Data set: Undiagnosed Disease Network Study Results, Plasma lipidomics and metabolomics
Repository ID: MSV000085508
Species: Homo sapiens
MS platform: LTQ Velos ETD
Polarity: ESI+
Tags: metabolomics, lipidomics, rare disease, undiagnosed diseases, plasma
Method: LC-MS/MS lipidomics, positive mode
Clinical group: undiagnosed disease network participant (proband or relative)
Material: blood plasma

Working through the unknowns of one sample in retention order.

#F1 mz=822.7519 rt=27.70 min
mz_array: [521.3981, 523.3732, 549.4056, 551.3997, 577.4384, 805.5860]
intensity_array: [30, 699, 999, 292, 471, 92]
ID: Best ion formula, uncertain: C51H100NO6+. Much of the strong signal is not assigned to this ion.

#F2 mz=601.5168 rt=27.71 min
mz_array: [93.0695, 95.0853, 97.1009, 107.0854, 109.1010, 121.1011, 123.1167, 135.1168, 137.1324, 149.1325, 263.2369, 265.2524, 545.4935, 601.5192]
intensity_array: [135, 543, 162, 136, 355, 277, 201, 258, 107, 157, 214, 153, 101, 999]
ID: Best ion formula, uncertain: C39H69O4+. Estimated probability 0.85.
Assigned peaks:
93.0695: C7H9+
95.0853: C7H11+
97.1009: C7H13+
107.0854: C8H11+
109.1010: C8H13+
121.1011: C9H13+
123.1167: C9H15+
135.1168: C10H15+
137.1324: C10H17+
149.1325: C11H17+
263.2369: C18H31O+
265.2524: C18H33O+
545.4935: C36H65O3+
601.5192: precursor

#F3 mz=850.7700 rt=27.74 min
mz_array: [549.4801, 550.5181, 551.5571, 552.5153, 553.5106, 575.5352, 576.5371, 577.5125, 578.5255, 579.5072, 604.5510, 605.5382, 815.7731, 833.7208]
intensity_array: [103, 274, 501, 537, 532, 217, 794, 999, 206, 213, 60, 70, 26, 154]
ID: Best ion formula, uncertain: C53H102NO6+. What was isolated is the M+2 isotope of that ion.

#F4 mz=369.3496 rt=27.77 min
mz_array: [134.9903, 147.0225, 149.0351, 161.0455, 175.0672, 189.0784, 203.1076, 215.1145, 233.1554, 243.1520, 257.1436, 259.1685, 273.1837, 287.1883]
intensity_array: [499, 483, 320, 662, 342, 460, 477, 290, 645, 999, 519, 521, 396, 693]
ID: Ion formula C27H45+; adduct and structure open. A better scan would help confirm this. Much of the strong signal is not assigned to this ion.

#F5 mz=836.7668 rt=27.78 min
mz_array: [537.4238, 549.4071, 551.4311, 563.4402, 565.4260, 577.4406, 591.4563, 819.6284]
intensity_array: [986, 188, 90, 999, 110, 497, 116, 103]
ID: Ion formula C52H102NO6+; adduct and structure open. A better scan would help confirm this. Much of the strong signal is not assigned to this ion.

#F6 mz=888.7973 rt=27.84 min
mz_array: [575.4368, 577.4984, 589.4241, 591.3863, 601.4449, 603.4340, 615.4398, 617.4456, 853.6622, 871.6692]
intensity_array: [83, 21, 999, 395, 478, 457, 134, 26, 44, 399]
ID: Ion formula C56H106NO6+; adduct and structure open. A better scan would help confirm this. Much of the strong signal is not assigned to this ion.

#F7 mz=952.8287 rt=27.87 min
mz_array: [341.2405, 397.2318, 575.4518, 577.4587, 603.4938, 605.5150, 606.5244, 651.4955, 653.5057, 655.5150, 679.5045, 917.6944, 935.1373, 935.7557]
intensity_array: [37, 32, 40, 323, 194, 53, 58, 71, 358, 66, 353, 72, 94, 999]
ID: Best ion formula, uncertain: C61H110NO6+. Much of the strong signal is not assigned to this ion.

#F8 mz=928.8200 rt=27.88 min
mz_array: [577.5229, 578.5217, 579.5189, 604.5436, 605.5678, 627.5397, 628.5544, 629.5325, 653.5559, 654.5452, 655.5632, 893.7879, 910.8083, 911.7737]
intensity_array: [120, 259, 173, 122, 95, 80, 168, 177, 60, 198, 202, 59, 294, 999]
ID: Ion formula C59H108NO6+; adduct and structure open. What was isolated is the M+2 isotope of that ion.
